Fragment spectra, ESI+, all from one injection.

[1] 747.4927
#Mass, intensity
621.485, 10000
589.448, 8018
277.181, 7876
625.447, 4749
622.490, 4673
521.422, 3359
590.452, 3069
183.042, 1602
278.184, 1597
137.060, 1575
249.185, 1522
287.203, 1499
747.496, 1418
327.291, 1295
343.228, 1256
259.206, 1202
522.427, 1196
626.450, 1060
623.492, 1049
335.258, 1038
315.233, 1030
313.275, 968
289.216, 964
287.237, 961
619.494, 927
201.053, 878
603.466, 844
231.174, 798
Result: Tentative composition C43H72O8P+. Eluted at 10.2 min.

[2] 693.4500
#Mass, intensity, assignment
595.473, 10000, C39H63O4+ loss of H3PO4
596.476, 4634, 
261.221, 3884, C18H29O+
335.259, 2700, C21H35O3+
135.116, 1290, C10H15+
121.101, 1091, C9H13+
597.480, 986, 
317.248, 956, C21H33O2+
149.132, 931, C11H17+
243.212, 779, C18H27+
262.225, 771, 
336.263, 704, 
107.086, 637, C8H11+
133.101, 604, C10H13+
147.117, 595, C11H15+
109.101, 563, C8H13+
95.085, 534, C7H11+
161.133, 520, C12H17+
155.011, 517, C3H8O5P+
173.133, 503, C13H17+
145.101, 482, C11H13+
163.149, 481, C12H19+
93.070, 466, C7H9+
173.021, 443, C3H10O6P+
159.117, 433, C12H15+
119.085, 414, C9H11+
693.450, 361, C39H66O8P+ (precursor)
131.085, 333, 
Result: Likely the lipid PA 36:6 (C39H65O8P, [M+H]+). Confidence 0.74. Eluted at 10.2 min.

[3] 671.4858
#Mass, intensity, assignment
671.487, 10000, C39H68NaO7+ (precursor)
547.437, 5601, 
235.170, 2455, C15H23O2+
548.441, 1570, 
333.205, 1179, 
313.274, 962, C19H37O3+
389.231, 817, 
545.458, 673, C35H61O4+ loss of C4H7NaO3
109.064, 468, C7H9O+
309.205, 448, 
183.041, 433, C10H8NaO2+
189.164, 331, C14H21+
147.117, 327, C11H15+
669.471, 297, 
339.292, 265, C21H39O3+
95.085, 260, C7H11+
546.457, 259, 
327.292, 247, 
390.231, 244, 
109.101, 242, C8H13+
334.206, 242, 
107.086, 240, C8H11+
549.440, 238, 
573.414, 234, 
121.102, 232, C9H13+
217.159, 223, 
253.181, 213, 
207.176, 211, 
Result: Tentative composition C39H68NaO7+. The call may need more than this one scan. Confidence 0.57. Eluted at 10.3 min.
Chance of each structure for C39H68O7 [M+Na]+: Uvaricin, CCCCCCCCCCC(OC(C)=O)C1CCC(C2CCC(C(O)CCCCCCCCCCCCC3=CC(C)OC3=O)O2)O1: 0.28; CCCCCCCCCCC(O)C1CCC(C2CCC(C(CCCCCCCCCCCCC3=CC(C)OC3=O)OC(C)=O)O2)O1: 0.07; something else: 0.65

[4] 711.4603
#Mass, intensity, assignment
273.185, 10000, C18H25O2+
585.453, 9316, C37H61O5+ loss of C2H7O4P
595.473, 4661, 
586.458, 4592, 
617.457, 4351, 
587.466, 3855, C37H63O5+ loss of C2H5O4P
583.471, 3630, C38H63O4+ loss of CH5O5P
536.504, 3296, 
313.275, 2986, C19H37O3+
709.501, 2482, 
618.457, 2142, 
183.041, 2136, C5H12O5P+
291.196, 2051, C18H27O3+
274.187, 2020, 
339.291, 1702, C21H39O3+
275.198, 1603, C18H27O2+
589.480, 1586, C37H65O5+ loss of C2H3O4P
329.210, 1560, 
584.478, 1433, 
347.221, 1425, C21H31O4+
325.276, 1348, 
588.470, 1302, 
133.101, 1257, C10H13+
259.207, 1187, C18H27O+
135.115, 1112, 
306.280, 1105, 
596.476, 994, 
533.424, 983, 
Result: Tentative composition C39H68O9P+. Another ion of the same compound would help confirm this. Confidence 0.81. Eluted at 10.3 min.

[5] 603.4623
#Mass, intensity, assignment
273.185, 10000, C18H25O2+
603.462, 9111, C37H63O6+ (precursor)
291.196, 7998, C18H27O3+
313.274, 4917, C19H37O3+
149.076, 3479, 
471.397, 3184, C35H51+ loss of C2H12O6
275.200, 2920, C18H27O2+
274.189, 2864, 
583.450, 2487, 
394.369, 2344, 
223.132, 2069, C13H19O3+
472.403, 1981, C35H52+•
95.086, 1487, C7H11+
161.093, 1422, 
292.200, 1405, 
585.455, 1268, C37H61O5+ loss of H2O
584.453, 1065, 
586.458, 1043, C37H62O5+•
349.235, 1016, C21H33O4+
245.189, 972, C17H25O+
347.221, 972, C21H31O4+
311.260, 961, C19H35O3+
133.100, 900, C10H13+
314.281, 867, 
147.079, 856, 
261.124, 812, 
275.161, 779, 
255.171, 774, 
Result: Tentative composition C37H63O6+. Confidence 0.53. Eluted at 10.3 min.

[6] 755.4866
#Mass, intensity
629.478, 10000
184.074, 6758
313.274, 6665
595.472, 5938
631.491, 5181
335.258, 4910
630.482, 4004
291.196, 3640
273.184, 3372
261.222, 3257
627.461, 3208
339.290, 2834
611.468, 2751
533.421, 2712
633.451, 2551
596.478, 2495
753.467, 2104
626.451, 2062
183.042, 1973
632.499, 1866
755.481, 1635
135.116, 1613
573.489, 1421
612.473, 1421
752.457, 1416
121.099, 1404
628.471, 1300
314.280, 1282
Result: Ranked ion formulas (unconfirmed): C41H72O10P+ (score 0.23, explains 100%); C48H67O7+ (score 0.13, explains 96%). Eluted at 10.3 min.

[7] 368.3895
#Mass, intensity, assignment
368.389, 10000, C24H50NO+ (precursor)
256.265, 1174, C16H34NO+ loss of C8H16
172.169, 503, C10H22NO+ loss of C14H28
257.267, 297, 
228.232, 294, C14H30NO+ loss of C10H20
144.137, 280, C8H18NO+
200.200, 272, C12H26NO+ loss of C12H24
366.411, 195, 
102.091, 184, C5H12NO+
88.076, 167, C4H10NO+
366.368, 153, 
97.102, 85, C7H13+
173.172, 72, 
Result: Tentatively N-octylhexadecanamide, CCCCCCCCCCCCCCCC(=O)NCCCCCCCC or a related isomer (C24H49NO, [M+H]+). Class: Fatty Acyls. Confidence 0.53. Eluted at 10.3 min.
Chance of each structure for C24H49NO [M+H]+: N-octylhexadecanamide, CCCCCCCCCCCCCCCC(=O)NCCCCCCCC: 0.53; N-dodecyldodecanamide, CCCCCCCCCCCCNC(=O)CCCCCCCCCCC: 0.07; amylamine-C19:0, CCCCCCCCCCCCCCCCCCC(=O)NCCCCC: 0.06; 14-methyl-N-octylpentadecanamide, CCCCCCCCNC(=O)CCCCCCCCCCCCC(C)C: 0.03; something else: 0.31

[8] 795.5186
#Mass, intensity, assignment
669.510, 10000, 
670.512, 4644, 
335.259, 3455, C21H35O3+
333.244, 2610, C21H33O3+
671.518, 1333, 
317.248, 1038, C21H33O2+
795.517, 983, C44H76O10P+ (precursor)
117.091, 802, C6H13O2+
667.496, 723, C42H67O6+ loss of C2H9O4P
183.043, 699, 
334.248, 695, 
336.262, 692, 
289.253, 612, C20H33O+
108.086, 595, 
184.073, 591, 
165.128, 553, C11H17O+
672.524, 476, 
175.135, 440, 
351.255, 412, C21H35O4+
409.298, 411, C24H41O5+
249.187, 390, 
337.274, 339, 
318.250, 338, 
261.223, 334, 
135.118, 324, 
248.203, 324, 
157.123, 313, 
121.100, 307, 
Result: Tentative composition C44H76O10P+. Eluted at 10.3 min.

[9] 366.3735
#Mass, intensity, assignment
144.139, 10000, C8H18NO+
256.263, 1193, C16H34NO+ loss of C8H14
366.372, 1019, C24H48NO+ (precursor)
83.086, 892, C6H11+
97.065, 864, C6H9O+
364.360, 733, 
145.141, 710, 
125.095, 672, 
88.077, 654, C4H10NO+
123.118, 616, C9H15+
149.135, 616, 
128.107, 598, C7H14NO+
331.339, 587, 
142.121, 567, 
135.117, 526, C10H15+
107.084, 516, 
114.091, 511, C6H12NO+
121.103, 511, 
349.350, 503, 
100.078, 462, 
95.087, 411, C7H11+
102.092, 411, C5H12NO+
139.110, 406, 
212.203, 381, 
163.147, 355, 
97.101, 350, 
125.132, 347, 
177.166, 347, 
Result: Ion formula C24H48NO+; adduct and structure open. Confidence 0.95. Eluted at 10.4 min.

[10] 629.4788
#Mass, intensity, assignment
275.201, 10000, C18H27O2+
337.275, 4380, C21H37O3+
503.412, 4207, C32H55O4+ loss of C7H10O2
349.239, 3740, C21H33O4+
611.466, 3035, C39H63O5+ loss of H2O
276.206, 1847, 
504.414, 1583, 
149.096, 1438, C10H13O+
612.472, 1278, 
97.065, 1235, C6H9O+
133.102, 1221, C10H13+
121.101, 1207, C9H13+
147.115, 1203, 
350.242, 1136, 
338.275, 1063, 
135.117, 980, C10H15+
219.175, 881, C15H23O+
107.086, 872, C8H11+
293.211, 857, C18H29O3+
149.133, 728, C11H17+
626.451, 692, 
119.086, 671, C9H11+
169.159, 651, C11H21O+
247.205, 646, C17H27O+
243.196, 613, C14H27O3+
273.185, 611, C18H25O2+
183.043, 586, C12H7O2+
161.131, 580, C12H17+
Result: Tentative composition C39H65O6+. Confidence 0.76. Eluted at 10.4 min.

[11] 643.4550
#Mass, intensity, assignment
643.455, 10000, C37H64NaO7+ (precursor)
387.216, 1279, C21H32NaO5+
331.188, 1113, 
332.194, 285, 
388.221, 228, 
313.273, 205, C19H37O3+
521.420, 127, 
314.278, 89, 
391.243, 80, C21H36NaO5+
517.392, 76, C32H53O5+ loss of C5H11NaO2
335.218, 74, C18H32NaO4+
109.100, 69, 
519.401, 67, 
507.401, 65, 
333.200, 55, 
151.110, 53, C8H16NaO+
Result: Tentative composition C37H64NaO7+. Confidence 0.67. Eluted at 10.4 min.

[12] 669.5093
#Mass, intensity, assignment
317.248, 10000, C21H33O2+
335.259, 2747, C21H35O3+
318.251, 2448, 
319.264, 2074, C21H35O2+
315.233, 1549, C21H31O2+
289.253, 1394, C20H33O+
391.285, 1387, C24H39O4+
547.437, 1360, C34H59O5+ loss of C8H10O
165.128, 956, C11H17O+
545.421, 806, C34H57O5+ loss of C8H12O
336.261, 693, 
163.112, 632, C11H15O+
320.266, 486, 
259.205, 474, C18H27O+
373.274, 445, C24H37O3+
393.301, 432, C24H41O4+
135.117, 432, C10H15+
161.131, 428, C12H17+
651.501, 420, C42H67O5+ loss of H2O
109.102, 408, C8H13+
261.222, 403, C18H29O+
95.085, 394, 
333.244, 387, 
133.101, 377, 
147.115, 375, 
290.258, 355, 
316.236, 355, 
667.401, 333, 
Result: Tentative composition C42H69O6+. Confidence 0.59. Eluted at 10.4 min.

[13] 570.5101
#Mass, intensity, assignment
552.501, 10000, C34H66NO4+ loss of H2O
280.263, 9292, C18H34NO+
262.253, 9214, C18H32N+
298.275, 6455, C18H36NO2+
553.505, 3540, 
121.102, 2688, C9H13+
263.241, 2499, 
281.267, 2421, 
135.117, 2368, C10H15+
95.086, 2219, C7H11+
272.258, 2083, C16H34NO2+
534.490, 2083, C34H64NO3+ loss of 2 H2O
239.238, 2041, C16H31O+
107.087, 1737, 
109.101, 1666, C8H13+
133.102, 1636, C10H13+
299.274, 1553, C22H35+
316.282, 1505, C18H38NO3+
147.117, 1356, C11H15+
91.055, 1226, C7H7+
83.086, 1190, C6H11+
535.494, 1190, 
123.116, 1166, C9H15+
81.071, 1118, C6H9+
567.444, 1047, 
149.133, 1035, C11H17+
131.084, 1011, C10H11+
159.117, 994, C12H15+
Result: Ion C34H68NO5+, likely [M+H]+ of C34H67NO5; structure open. Confidence 0.97. Eluted at 10.4 min.

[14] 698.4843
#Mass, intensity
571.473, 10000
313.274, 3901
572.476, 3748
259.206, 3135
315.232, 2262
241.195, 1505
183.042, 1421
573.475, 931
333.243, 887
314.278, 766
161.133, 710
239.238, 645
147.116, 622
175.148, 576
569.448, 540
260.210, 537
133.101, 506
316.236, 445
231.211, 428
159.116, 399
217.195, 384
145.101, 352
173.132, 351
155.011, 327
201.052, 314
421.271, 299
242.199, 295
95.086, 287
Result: By mass alone: 161.133 C12H17+, 147.116 C11H15+, 133.101 C10H13+. Eluted at 10.4 min.

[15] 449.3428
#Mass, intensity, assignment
187.076, 10000, C12H11O2+
253.123, 6030, C17H17O2+ loss of C14H28
225.091, 4106, C15H13O2+
235.112, 3521, C17H15O+
197.095, 3428, C14H13O+
239.107, 3152, C16H15O2+
171.081, 2910, C12H11O+
221.098, 2910, 
213.090, 2781, C14H13O2+
211.114, 2725, 
449.345, 2615, C31H45O2+ (precursor)
199.075, 2434, C13H11O2+
211.078, 2394, 
209.095, 1998, C15H13O+
188.078, 1930, 
238.099, 1914, C16H14O2+•
161.060, 1788, C10H9O2+
224.083, 1704, C15H12O2+•
254.126, 1559, 
227.104, 1539, 
241.123, 1499, C16H17O2+
225.127, 1471, C16H17O+
223.112, 1354, C16H15O+
133.028, 1313, C8H5O2+
207.117, 1289, C16H15+
267.134, 1285, 
195.084, 1136, 
173.062, 1116, 
Result: Tentative composition C31H45O2+. Class: Prenol lipids. Confidence 0.88. Eluted at 10.5 min.
Chance of each structure: CC(=CCC1=C(C)C(=O)c2ccccc2C1=O)CCC=C(C)CCCC(C)CCCC(C)C as [M+H]+: 0.30; CC1=C(C=CC(C)(O)CCCC(C)CCCC(C)CCCC(C)C)C(=O)c2ccccc2C1=O as [M+H-H2O]+: 0.04; something else: 0.66

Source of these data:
Source given for the study: food metagenome
MS platform: maXis
Method: C18 RP-UHPLC, maXis Impact QTOF, positive mode
Material: brussel sprout
Treatment: raw
Extract: ethanol
Project: Qiime2 Metabolomics Plugin - Tutorial - Categorical Data
Accession: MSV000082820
